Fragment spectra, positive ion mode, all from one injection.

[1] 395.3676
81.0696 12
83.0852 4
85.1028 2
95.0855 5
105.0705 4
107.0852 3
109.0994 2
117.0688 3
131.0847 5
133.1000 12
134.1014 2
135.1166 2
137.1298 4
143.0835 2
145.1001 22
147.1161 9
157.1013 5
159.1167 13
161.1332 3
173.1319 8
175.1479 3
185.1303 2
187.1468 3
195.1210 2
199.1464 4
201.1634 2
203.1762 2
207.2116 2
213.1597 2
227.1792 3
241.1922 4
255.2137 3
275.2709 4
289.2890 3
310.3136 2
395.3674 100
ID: Tentative composition C29H47+. Class: Steroids and steroid derivatives. Retention time: 6.9 min.
Candidates, with the chance of each: Ikshusterol, CCC(CCC(C)C1CCC2C3C(O)C=C4CC(O)CCC4(C)C3CCC12C)C(C)C as [M+H-2H2O]+ 0.19; Stigmast-4-ene-3,6-diol, CCC(CCC(C)C1CCC2C3CC(O)C4=CC(O)CCC4(C)C3CCC12C)C(C)C as [M+H-2H2O]+ 0.04; CCC(CCC(C)C1CCC2C3C=CC4=CC=CCC4(C)C3CCC12C)C(C)C as [M+H]+ 0.04; not listed 0.73
Assigned peaks: m/z 395.3674 C29H47+ precursor; m/z 289.2890 C21H37+; m/z 227.1792 C17H23+; m/z 201.1634 C15H21+; m/z 175.1479 C13H19+; m/z 173.1319 C13H17+; m/z 161.1332 C12H17+; m/z 159.1167 C12H15+; m/z 157.1013 C12H13+; m/z 147.1161 C11H15+; m/z 145.1001 C11H13+; m/z 135.1166 C10H15+; m/z 133.1000 C10H13+; m/z 131.0847 C10H11+; m/z 117.0688 C9H9+; m/z 107.0852 C8H11+; m/z 105.0705 C8H9+; m/z 95.0855 C7H11+; m/z 83.0852 C6H11+; m/z 81.0696 C6H9+

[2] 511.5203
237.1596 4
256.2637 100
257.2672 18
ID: The ion at 256.2637 would be the monomer if this is a proton-bound dimer. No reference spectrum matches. Candidate ion formulas, none certain: C32H67N2O2+ (49% of fragment height). Top candidate: [M+H]+ of C32H66N2O2. Retention time: 6.9 min.

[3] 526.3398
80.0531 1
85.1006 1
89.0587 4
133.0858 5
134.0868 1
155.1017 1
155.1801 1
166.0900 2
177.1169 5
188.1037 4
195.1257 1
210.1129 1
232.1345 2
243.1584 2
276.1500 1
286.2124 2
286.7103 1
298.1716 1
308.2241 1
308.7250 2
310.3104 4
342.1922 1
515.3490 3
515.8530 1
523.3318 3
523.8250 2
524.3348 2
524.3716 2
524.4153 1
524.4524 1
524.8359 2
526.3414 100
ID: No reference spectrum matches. Formula: undetermined. Small ions: 133.0858 C6H13O3+, 85.1006 C6H13+. Commonly read as 133.0858 (polyethylene glycol unit), though other structures fit. Retention time: 6.9 min.

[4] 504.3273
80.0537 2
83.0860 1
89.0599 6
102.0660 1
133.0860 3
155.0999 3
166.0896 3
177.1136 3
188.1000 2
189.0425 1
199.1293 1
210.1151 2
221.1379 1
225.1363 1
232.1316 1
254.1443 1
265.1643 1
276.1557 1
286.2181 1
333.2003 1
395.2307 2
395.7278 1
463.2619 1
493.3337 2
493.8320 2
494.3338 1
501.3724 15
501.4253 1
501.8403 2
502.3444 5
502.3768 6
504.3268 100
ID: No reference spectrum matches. Formula: undetermined. Small ions: 133.0860 C6H13O3+, 89.0599 C4H9O2+, 83.0860 C6H11+. Commonly read as 133.0860 (polyethylene glycol unit), 89.0599 (polyethylene glycol unit), though other structures fit. Retention time: 6.9 min.

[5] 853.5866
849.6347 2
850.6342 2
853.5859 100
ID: Tentative composition C42H86NaO15+. Another ion of the same compound would help confirm this. Retention time: 7.0 min.

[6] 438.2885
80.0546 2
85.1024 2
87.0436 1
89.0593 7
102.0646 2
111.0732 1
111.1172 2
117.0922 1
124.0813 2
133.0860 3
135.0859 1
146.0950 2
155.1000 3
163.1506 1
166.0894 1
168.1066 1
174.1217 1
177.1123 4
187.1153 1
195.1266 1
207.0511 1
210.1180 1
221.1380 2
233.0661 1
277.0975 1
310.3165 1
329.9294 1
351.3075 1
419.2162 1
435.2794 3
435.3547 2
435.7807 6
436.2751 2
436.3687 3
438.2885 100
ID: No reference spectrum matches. Formula: undetermined. Small ions: 133.0860 C6H13O3+, 111.1172 C8H15+, 89.0593 C4H9O2+, 87.0436 C4H7O2+. Commonly read as 133.0860 (polyethylene glycol unit), 89.0593 (polyethylene glycol unit), though other structures fit. Retention time: 7.0 min.

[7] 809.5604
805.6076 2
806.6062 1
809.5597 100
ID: Tentative composition C40H82NaO14+. Another ion of the same compound would help confirm this. Retention time: 7.0 min.

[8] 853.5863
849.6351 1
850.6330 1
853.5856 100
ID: Tentative composition C42H86NaO15+. Another ion of the same compound would help confirm this. Retention time: 7.0 min.

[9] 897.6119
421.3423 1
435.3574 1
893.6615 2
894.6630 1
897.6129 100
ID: Tentative composition C44H90NaO16+. Another ion of the same compound would help confirm this. Retention time: 7.0 min.

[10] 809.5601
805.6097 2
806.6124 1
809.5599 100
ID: Tentative composition C40H82NaO14+. Another ion of the same compound would help confirm this. Retention time: 7.0 min.

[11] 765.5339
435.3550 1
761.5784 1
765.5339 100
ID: Tentative composition C38H78NaO13+. Another ion of the same compound would help confirm this. Retention time: 7.0 min.

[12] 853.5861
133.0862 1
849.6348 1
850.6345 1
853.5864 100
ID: Tentative composition C42H86NaO15+. Another ion of the same compound would help confirm this. Retention time: 7.0 min.

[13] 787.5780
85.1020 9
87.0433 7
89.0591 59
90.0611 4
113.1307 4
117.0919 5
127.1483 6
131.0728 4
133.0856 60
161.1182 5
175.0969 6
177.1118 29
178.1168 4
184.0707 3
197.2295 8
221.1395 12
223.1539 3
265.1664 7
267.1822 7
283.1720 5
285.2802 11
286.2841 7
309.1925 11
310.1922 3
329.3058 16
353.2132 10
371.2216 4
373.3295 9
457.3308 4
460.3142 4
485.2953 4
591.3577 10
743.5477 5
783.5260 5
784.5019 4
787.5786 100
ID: Ion C40H83O14+, likely [M+H]+ of C40H82O14; structure open. Class: Organooxygen compounds. Retention time: 7.0 min.
Candidates for C40H82O14 [M+H]+, with the chance of each: CCCCCCCCCCCCCCOCCOCCOCCOCCOCCOCCOCCOCCOCCOCCOCCOCCOCCO 0.35; not listed 0.65
Assigned peaks: m/z 787.5786 C40H83O14+ precursor; m/z 743.5477 C38H79O13+ (C2H4O lost); m/z 591.3577 C26H55O14+; m/z 485.2953 C22H45O11+; m/z 373.3295 C22H45O4+; m/z 371.2216 C23H31O4+; m/z 329.3058 C20H41O3+; m/z 223.1539 C10H23O5+; m/z 177.1118 C8H17O4+; m/z 175.0969 C8H15O4+; m/z 133.0856 C6H13O3+; m/z 127.1483 C9H19+; m/z 89.0591 C4H9O2+; m/z 87.0433 C4H7O2+; m/z 85.1020 C6H13+

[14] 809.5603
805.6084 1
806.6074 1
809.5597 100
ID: Tentative composition C40H82NaO14+. Another ion of the same compound would help confirm this. Retention time: 7.0 min.

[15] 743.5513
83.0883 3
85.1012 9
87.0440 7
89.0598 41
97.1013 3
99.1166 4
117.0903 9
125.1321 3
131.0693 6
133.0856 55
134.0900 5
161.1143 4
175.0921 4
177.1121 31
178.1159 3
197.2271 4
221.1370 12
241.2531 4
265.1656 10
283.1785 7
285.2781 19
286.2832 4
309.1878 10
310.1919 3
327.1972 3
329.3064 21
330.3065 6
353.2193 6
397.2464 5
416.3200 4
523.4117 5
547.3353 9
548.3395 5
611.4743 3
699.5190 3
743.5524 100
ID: Ion C38H79O13+, likely [M+H]+ of C38H78O13; structure open. Class: Organooxygen compounds. Retention time: 7.0 min.
Candidates for C38H78O13 [M+H]+, with the chance of each: CCCCCCCCCCCCCCOCCOCCOCCOCCOCCOCCOCCOCCOCCOCCOCCOCCO 0.46; not listed 0.54
Assigned peaks: m/z 743.5524 C38H79O13+ precursor; m/z 611.4743 C32H67O10+; m/z 285.2781 C18H37O2+; m/z 241.2531 C16H33O+; m/z 221.1370 C10H21O5+; m/z 177.1121 C8H17O4+; m/z 133.0856 C6H13O3+; m/z 131.0693 C6H11O3+; m/z 125.1321 C9H17+; m/z 117.0903 C6H13O2+; m/z 99.1166 C7H15+; m/z 97.1013 C7H13+; m/z 89.0598 C4H9O2+; m/z 87.0440 C4H7O2+; m/z 85.1012 C6H13+

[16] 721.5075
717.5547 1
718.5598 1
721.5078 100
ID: Ion formula C36H74NaO12+; adduct and structure open. Another ion of the same compound would help confirm this. Retention time: 7.0 min.
